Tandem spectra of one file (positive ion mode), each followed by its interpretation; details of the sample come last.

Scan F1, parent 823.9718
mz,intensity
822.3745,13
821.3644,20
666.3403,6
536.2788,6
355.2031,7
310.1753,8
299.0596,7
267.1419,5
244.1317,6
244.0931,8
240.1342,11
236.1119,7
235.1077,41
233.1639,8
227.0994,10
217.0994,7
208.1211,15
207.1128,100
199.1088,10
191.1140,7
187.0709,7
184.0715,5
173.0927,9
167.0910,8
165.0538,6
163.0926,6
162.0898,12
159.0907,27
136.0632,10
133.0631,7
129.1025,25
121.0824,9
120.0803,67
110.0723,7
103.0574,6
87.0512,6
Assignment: Small ions: 159.0907 C10H11N2+, 129.1025 C6H13N2O+, 120.0803 C8H10N+. No confident formula. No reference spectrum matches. tR 5.6 min.

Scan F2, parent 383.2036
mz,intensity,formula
383.2027,100,C18H32NaO7+ precursor
339.2129,4,C17H32NaO5+ (loss of CO2)
338.0650,2,
328.1413,7,
327.1402,31,C14H24NaO7+ (loss of C4H8)
281.1333,16,C13H22NaO5+ (loss of C5H10O2)
275.1545,5,
267.1203,20,C12H20NaO5+ (loss of C6H12O2)
267.0868,4,
240.0939,2,
225.0714,4,C9H14NaO5+ (loss of C9H18O2)
224.1022,2,
216.9801,3,
211.0542,4,
207.0604,5,C9H12NaO4+ (loss of C9H20O3)
192.9237,3,
190.9668,3,
184.0712,7,C9H12O4+•
181.0817,3,C8H14NaO3+
147.1173,2,C11H15+
Assignment: [M+Na]+ of C18H32O7; best candidate, uncertain: Tributyl citrate, CCCCOC(=O)CC(O)(CC(=O)OCCCC)C(=O)OCCCC. Class: Carboxylic acids and derivatives. tR 6.8 min.
Structure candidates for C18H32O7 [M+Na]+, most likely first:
Tributyl citrate, CCCCOC(=O)CC(O)(CC(=O)OCCCC)C(=O)OCCCC 64%
tributan-2-yl 2-hydroxypropane-1,2,3-tricarboxylate, CCC(C)OC(=O)CC(O)(CC(=O)OC(C)CC)C(=O)OC(C)CC 6%
C#CCOCCOCCOCCOCCOCCC(=O)OC(C)(C)C 5%
not listed 25%

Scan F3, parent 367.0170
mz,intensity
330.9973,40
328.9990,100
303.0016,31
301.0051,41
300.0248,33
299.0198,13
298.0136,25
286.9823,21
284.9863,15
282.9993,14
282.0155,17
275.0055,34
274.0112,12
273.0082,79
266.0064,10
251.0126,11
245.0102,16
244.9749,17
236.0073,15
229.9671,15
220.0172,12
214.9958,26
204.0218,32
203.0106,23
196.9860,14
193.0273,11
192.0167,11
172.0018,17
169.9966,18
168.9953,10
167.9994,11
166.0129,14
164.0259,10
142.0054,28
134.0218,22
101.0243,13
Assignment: Neutral losses: CH2O2 + H2O to 303.0016. No confident formula. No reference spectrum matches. tR 2.9 min.

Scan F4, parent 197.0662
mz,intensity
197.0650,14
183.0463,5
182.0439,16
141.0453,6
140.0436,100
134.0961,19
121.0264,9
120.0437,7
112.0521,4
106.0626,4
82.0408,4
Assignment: Composition C7H9N4O3+; not identified further. This scan alone may not settle the call. Some main peaks are unassigned, so the spectrum may be mixed. tR 0.8 min.

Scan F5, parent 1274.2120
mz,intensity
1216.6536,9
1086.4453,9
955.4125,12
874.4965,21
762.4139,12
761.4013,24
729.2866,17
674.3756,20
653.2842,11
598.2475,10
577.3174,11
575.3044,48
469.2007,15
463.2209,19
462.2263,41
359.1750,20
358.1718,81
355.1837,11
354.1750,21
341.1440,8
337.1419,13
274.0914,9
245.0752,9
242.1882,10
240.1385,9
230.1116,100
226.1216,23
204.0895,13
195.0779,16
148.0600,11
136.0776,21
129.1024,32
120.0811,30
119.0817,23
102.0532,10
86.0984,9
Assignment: Small ions: 129.1024 C6H13N2O+, 120.0811 C8H10N+. No confident formula. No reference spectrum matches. tR 5.2 min.

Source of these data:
Source: Homo sapiens
Acquired on: maXis
Study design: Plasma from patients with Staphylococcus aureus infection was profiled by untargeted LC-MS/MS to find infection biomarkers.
This injection: material: plasma
Title: S aureus infection biomarkers
